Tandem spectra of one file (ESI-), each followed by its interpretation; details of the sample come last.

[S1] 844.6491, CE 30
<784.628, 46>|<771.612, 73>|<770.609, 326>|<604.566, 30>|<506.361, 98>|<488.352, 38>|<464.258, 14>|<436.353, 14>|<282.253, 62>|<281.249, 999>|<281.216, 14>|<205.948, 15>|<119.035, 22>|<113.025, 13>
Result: C47H90NO11-; most likely C45H87NO9 as [M+CH3COO]-. No structure assigned. This scan alone may not settle the call. Confidence 0.80. It comes off at 15.9 min.
Peak assignments: 281.249 C18H33O2-

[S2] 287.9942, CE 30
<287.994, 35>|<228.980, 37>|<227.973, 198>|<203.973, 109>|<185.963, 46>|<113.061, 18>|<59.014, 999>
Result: Precursor loses C2H4O2 to 227.973. Ranked ion formulas (unconfirmed): C8H8N3O5P2- (score 0.50, explains 86%). If right, neutral C8H9N3O5P2, [M-H]-. Under C8H8N3O5P2-: main product ions: 227.973 C6H4N3O3P2-, 203.973 C4H4N3O3P2-, 59.014 C2H3O2-. It comes off at 15.9 min.

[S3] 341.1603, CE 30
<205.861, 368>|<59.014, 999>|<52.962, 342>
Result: Ion formula probably C17H25O7-. Confidence 0.82. The spectrum may be mixed. It comes off at 15.9 min.
Peak assignments: 59.014 C2H3O2-

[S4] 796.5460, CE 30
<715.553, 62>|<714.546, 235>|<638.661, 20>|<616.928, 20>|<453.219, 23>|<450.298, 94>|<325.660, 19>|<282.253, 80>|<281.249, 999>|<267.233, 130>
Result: A weak lead: PE O-36:2, C41H80NO7P, [M-H+HCOONa]-. This ion alone may not settle the call. Confidence 0.58. It comes off at 15.9 min.
Peak assignments: 267.233 C17H31O2-; 281.249 C18H33O2-; 714.546 C40H77NO7P- loss of C2H3NaO2

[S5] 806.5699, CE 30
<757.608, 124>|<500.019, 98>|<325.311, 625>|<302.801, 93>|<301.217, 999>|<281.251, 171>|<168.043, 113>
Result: Ion formula probably C46H81NO8P-. It comes off at 15.9 min.
Peak assignments: 168.043 C4H11NO4P-; 301.217 C20H29O2-; 325.311 C21H41O2-

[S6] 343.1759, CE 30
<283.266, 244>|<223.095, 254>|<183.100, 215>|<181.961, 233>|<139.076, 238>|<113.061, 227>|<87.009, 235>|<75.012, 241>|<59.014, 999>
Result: Ion formula probably C17H27O7-. Confidence 0.63. The spectrum may be mixed. It comes off at 15.9 min.
Peak assignments: 59.014 C2H3O2-; 87.009 C3H3O3-; 113.061 C6H9O2-; 139.076 C8H11O2-

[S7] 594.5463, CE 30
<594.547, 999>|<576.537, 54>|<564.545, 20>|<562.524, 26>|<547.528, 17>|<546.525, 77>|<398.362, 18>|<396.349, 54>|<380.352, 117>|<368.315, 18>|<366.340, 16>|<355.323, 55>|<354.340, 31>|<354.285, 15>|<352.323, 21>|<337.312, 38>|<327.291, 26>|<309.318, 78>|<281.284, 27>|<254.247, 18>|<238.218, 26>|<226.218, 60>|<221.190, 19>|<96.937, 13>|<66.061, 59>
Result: Ion formula C37H72NO4-; adduct and structure open. It comes off at 15.9 min.

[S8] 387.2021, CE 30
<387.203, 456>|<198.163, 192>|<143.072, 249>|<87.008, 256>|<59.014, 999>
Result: Ion formula probably C19H31O8-. Confidence 0.57. The spectrum may be mixed. It comes off at 15.9 min.
Peak assignments: 59.014 C2H3O2-; 87.008 C3H3O3-; 143.072 C7H11O3-; 387.203 C19H31O8- (precursor)

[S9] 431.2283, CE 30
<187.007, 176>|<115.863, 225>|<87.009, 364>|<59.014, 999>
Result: Ion formula C21H35O9-; adduct and structure open. This scan alone may not settle the call. Confidence 0.98. It comes off at 15.9 min.
Peak assignments: 59.014 C2H3O2-; 87.009 C3H3O3-

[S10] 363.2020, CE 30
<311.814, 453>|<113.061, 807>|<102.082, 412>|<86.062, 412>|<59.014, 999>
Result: Ion formula probably C17H31O8-. Confidence 0.85. The spectrum may be mixed. It comes off at 15.9 min.
Peak assignments: 59.014 C2H3O2-; 113.061 C6H9O2-

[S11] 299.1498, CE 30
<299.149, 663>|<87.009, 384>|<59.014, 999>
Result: Ion formula probably C15H23O6-. Confidence 0.81. The spectrum may be mixed. It comes off at 15.9 min.
Peak assignments: 59.014 C2H3O2-; 87.009 C3H3O3-; 299.149 C15H23O6- (precursor)

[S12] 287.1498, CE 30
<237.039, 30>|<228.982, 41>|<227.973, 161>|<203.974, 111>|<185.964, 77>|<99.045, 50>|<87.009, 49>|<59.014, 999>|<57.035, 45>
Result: Ion formula probably C14H23O6-. Confidence 0.57. The spectrum may be mixed. It comes off at 15.9 min.
Peak assignments: 57.035 C3H5O-; 59.014 C2H3O2-; 87.009 C3H3O3-; 99.045 C5H7O2- loss of C9H16O4

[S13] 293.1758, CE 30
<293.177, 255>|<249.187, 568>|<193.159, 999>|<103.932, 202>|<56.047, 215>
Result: C17H25O4-; most likely C17H26O4 as [M-H]-. No structure assigned. Confidence 0.73. It comes off at 15.9 min.
Ranked candidates for C17H26O4 [M-H]-: CC(C(=O)O)C(=O)OC1(C(C)C)C2CC3CC(C2)CC1C3, p=0.09; CC(C(=O)O)C(=O)OC1(C(C)C)CC2CC1C1CCCC21, p=0.04; something else, p=0.87
Peak assignments: 193.159 C13H21O- loss of C4H4O3; 249.187 C16H25O2- loss of CO2; 293.177 C17H25O4- (precursor)

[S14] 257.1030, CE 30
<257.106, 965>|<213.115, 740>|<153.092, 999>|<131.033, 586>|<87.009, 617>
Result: Ion formula probably C12H17O6-. Confidence 0.85. The spectrum may be mixed. It comes off at 15.9 min.
Ranked candidates for C12H18O6 [M-H]-: COC(=O)C(C(=O)O)C1CCOC2(CCOC2)C1, p=0.05; 2,6-diacetyl-3-methylheptanedioic acid, CC(=O)C(CCC(C)C(C(C)=O)C(=O)O)C(=O)O, p=0.04; Hexylitaconic acid E, C=C(C(=O)O)C(CCCCCOC(C)=O)C(=O)O, p=0.04; something else, p=0.87
Peak assignments: 87.009 C3H3O3- loss of C9H14O3; 153.092 C9H13O2- loss of C3H4O4; 257.106 C12H17O6- (precursor)

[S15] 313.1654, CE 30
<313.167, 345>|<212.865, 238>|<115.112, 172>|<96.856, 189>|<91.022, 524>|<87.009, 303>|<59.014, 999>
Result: Ion formula probably C16H25O6-. This scan alone may not settle the call. Confidence 0.83. The spectrum may be mixed. It comes off at 15.9 min.
Peak assignments: 59.014 C2H3O2-; 87.009 C3H3O3-; 313.167 C16H25O6- (precursor)

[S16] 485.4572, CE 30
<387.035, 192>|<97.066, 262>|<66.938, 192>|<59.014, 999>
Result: Ion formula probably C30H61O4-. This scan alone may not settle the call. Confidence 0.83. The spectrum may be mixed. It comes off at 15.9 min.
Peak assignments: 59.014 C2H3O2-; 97.066 C6H9O-

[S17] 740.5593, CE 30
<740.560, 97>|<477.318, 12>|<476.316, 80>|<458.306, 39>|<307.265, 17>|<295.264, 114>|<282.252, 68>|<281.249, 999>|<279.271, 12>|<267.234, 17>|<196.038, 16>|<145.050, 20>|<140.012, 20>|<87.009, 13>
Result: Ion formula probably C42H79NO7P-. It comes off at 15.9 min.
Peak assignments: 281.249 C18H33O2-; 295.264 C19H35O2-; 476.316 C24H47NO6P-; 740.560 C42H79NO7P- (precursor)

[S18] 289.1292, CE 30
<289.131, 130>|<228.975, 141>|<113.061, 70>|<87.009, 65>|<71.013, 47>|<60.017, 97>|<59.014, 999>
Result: Ion formula probably C13H21O7-. Confidence 0.80. The spectrum may be mixed. It comes off at 15.9 min.
Peak assignments: 59.014 C2H3O2-; 71.013 C3H3O2-; 87.009 C3H3O3-; 113.061 C6H9O2- loss of C7H12O5; 289.131 C13H21O7- (precursor)

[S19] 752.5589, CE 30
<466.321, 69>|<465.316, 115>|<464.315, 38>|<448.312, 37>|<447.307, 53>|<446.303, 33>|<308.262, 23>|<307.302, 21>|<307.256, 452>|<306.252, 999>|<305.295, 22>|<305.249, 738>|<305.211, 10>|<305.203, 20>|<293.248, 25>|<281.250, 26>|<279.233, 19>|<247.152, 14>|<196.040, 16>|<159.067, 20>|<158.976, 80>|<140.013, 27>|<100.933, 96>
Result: Ion formula C43H79NO7P-; adduct and structure open. Likely class: Glycerophospholipids. Confidence 0.99. It comes off at 15.9 min.
Peak assignments: 305.249 C20H33O2-

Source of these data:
Sample origin: Caenorhabditis elegans
MS platform: Thermo Orbitrap ID-X Tribrid
Medium: NGM plates with OP50, 51 mM NaCl
Material: whole worms (day 1 adults)
Genotype: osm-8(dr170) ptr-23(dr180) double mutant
Method: negative mode lipidomics, C18
Time: day 1 adult
Sample: sample source: C.Elegans tissue
Project: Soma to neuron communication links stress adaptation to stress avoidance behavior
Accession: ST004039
